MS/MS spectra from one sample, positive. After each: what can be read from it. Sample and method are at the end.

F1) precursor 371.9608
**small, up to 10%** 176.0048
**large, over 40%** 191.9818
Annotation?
Reads as inorganic or metal-containing ion. This scan alone may not settle the call. Observed at 5.0 min.

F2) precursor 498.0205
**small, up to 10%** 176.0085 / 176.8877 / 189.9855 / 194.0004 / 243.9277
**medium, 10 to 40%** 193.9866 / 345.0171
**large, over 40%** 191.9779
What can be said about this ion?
Reads as inorganic or metal-containing ion. Observed at 5.1 min.

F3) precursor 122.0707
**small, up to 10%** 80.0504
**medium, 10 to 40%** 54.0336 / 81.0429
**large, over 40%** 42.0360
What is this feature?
Tentative composition C6H8N3+. Much of the strong signal is not assigned to this ion. Observed at 5.1 min.

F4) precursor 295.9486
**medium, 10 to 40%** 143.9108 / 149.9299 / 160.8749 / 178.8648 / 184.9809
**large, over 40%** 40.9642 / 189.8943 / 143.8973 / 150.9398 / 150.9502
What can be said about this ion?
Reads as inorganic or metal-containing ion. Observed at 4.9 min.

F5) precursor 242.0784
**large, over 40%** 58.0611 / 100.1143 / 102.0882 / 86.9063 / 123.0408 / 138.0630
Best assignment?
Composition C9H17KNO4+; not identified further. Another ion of the same compound would help confirm this. Much of the strong signal is not assigned to this ion. Observed at 5.0 min.

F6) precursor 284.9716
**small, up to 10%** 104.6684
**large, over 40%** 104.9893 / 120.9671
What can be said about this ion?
Reads as inorganic or metal-containing ion. Observed at 5.1 min.

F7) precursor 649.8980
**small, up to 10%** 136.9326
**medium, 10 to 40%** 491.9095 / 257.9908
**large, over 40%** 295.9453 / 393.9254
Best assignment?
Reads as inorganic or metal-containing ion. Observed at 4.9 min.

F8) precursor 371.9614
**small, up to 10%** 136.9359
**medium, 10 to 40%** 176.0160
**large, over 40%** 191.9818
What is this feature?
Reads as inorganic or metal-containing ion. Observed at 5.0 min.

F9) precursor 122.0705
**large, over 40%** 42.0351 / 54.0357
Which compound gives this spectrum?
C6H8N3+; most likely C6H7N3 as [M+H]+. No structure assigned. This scan alone may not settle the call. Observed at 5.1 min.
Peak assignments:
  42.0351: C2H4N+ (C4H4N2 lost)
Candidates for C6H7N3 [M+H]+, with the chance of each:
  2,5-dimethyl-1H-imidazole-4-carbonitrile, Cc1nc(C#N)c(C)[nH]1: 0.10
  other: 0.90

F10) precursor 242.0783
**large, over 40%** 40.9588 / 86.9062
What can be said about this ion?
Composition C9H17KNO4+; not identified further. Another ion of the same compound would help confirm this. Much of the strong signal is not assigned to this ion. Observed at 4.9 min.

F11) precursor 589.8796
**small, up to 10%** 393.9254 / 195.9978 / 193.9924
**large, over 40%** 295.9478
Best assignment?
Reads as inorganic or metal-containing ion. Observed at 4.9 min.

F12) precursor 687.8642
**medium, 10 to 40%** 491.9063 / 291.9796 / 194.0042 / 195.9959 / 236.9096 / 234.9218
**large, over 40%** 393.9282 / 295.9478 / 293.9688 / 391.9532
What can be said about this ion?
Reads as inorganic or metal-containing ion. This scan alone may not settle the call. Observed at 4.9 min.

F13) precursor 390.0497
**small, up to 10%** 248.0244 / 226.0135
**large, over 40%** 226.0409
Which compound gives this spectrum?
No formula scored well. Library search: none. Observed at 5.2 min.

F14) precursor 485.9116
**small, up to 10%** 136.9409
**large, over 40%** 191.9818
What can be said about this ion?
Reads as inorganic or metal-containing ion. This scan alone may not settle the call. Observed at 5.0 min.

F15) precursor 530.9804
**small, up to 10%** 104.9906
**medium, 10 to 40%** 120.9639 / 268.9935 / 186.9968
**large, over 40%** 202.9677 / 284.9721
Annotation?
Reads as inorganic or metal-containing ion. Observed at 5.1 min.

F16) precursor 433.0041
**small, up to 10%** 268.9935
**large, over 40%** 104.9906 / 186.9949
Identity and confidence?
Reads as salt cluster ion (C10H15O10Na6+). Observed at 5.1 min.

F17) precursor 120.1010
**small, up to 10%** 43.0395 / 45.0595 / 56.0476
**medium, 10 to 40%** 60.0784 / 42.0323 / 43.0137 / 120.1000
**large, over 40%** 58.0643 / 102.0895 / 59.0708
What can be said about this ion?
Losses from the precursor: H2O to 102.0895. Low-mass fragments fit 58.0643 C3H8N+. No formula scored well. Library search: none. Observed at 5.1 min.

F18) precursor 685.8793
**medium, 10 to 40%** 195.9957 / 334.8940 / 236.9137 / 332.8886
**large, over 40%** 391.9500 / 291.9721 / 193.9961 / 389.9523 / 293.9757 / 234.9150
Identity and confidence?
Reads as inorganic or metal-containing ion. Observed at 4.9 min.

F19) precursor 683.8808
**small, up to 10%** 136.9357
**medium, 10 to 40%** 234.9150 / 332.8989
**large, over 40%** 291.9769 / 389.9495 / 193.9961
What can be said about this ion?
Reads as inorganic or metal-containing ion. Observed at 4.9 min.

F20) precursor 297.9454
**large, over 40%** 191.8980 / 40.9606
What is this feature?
Reads as inorganic or metal-containing ion. This scan alone may not settle the call. Observed at 4.9 min.

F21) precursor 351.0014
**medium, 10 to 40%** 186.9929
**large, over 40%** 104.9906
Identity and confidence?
Reads as salt cluster ion (C8H12O8Na5+). Observed at 5.1 min.

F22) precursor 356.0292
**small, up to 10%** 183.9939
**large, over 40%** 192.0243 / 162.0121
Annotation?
No formula scored well. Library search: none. Observed at 5.2 min.

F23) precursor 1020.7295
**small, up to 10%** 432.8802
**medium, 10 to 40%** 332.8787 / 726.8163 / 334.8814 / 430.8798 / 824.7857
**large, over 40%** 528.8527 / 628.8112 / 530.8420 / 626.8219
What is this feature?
Reads as salt cluster ion (C11H6O20F15P2Na6K2+). This scan alone may not settle the call. Observed at 4.9 min.

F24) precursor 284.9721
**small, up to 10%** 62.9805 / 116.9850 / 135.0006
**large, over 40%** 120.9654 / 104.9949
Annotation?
Reads as inorganic or metal-containing ion. This scan alone may not settle the call. Observed at 5.1 min.

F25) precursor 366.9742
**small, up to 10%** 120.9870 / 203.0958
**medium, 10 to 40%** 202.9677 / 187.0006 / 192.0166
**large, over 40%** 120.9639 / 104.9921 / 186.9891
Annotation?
Reads as salt cluster ion (C6H12O10PNa4+). Observed at 5.2 min.

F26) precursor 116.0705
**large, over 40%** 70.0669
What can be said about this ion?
Composition C5H10NO2+; not identified further. This scan alone may not settle the call. Observed at 5.1 min.

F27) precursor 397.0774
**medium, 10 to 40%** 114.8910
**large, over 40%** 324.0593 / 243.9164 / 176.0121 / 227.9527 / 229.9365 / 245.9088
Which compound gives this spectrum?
Reads as inorganic or metal-containing ion. Observed at 5.1 min.

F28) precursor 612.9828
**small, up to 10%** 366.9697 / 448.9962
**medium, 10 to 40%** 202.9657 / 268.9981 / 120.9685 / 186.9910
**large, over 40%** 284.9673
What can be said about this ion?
Reads as inorganic or metal-containing ion. Observed at 5.2 min.

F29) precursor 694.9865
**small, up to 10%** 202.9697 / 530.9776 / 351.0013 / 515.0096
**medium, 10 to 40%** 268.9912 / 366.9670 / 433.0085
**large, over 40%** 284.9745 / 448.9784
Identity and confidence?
Reads as inorganic or metal-containing ion. Observed at 5.1 min.

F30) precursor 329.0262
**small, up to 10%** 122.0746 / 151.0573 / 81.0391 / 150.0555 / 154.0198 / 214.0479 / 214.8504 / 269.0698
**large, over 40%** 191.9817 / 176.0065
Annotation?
Reads as inorganic or metal-containing ion. Observed at 5.0 min.

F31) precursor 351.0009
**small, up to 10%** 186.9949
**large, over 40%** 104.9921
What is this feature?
Reads as salt cluster ion (C8H12O8Na5+). Observed at 5.1 min.

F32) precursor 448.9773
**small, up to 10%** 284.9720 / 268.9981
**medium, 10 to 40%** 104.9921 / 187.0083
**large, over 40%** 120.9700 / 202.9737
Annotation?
Reads as inorganic or metal-containing ion. Observed at 5.2 min.

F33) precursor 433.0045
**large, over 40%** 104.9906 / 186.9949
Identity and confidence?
Reads as salt cluster ion (C10H15O10Na6+). Observed at 5.1 min.

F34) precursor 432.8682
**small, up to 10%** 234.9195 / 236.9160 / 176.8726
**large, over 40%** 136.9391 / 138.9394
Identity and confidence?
Reads as inorganic or metal-containing ion. Observed at 4.9 min.

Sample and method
Sample origin: Homo sapiens
Instrument: ABI Sciex 6600 TripleTOF
Run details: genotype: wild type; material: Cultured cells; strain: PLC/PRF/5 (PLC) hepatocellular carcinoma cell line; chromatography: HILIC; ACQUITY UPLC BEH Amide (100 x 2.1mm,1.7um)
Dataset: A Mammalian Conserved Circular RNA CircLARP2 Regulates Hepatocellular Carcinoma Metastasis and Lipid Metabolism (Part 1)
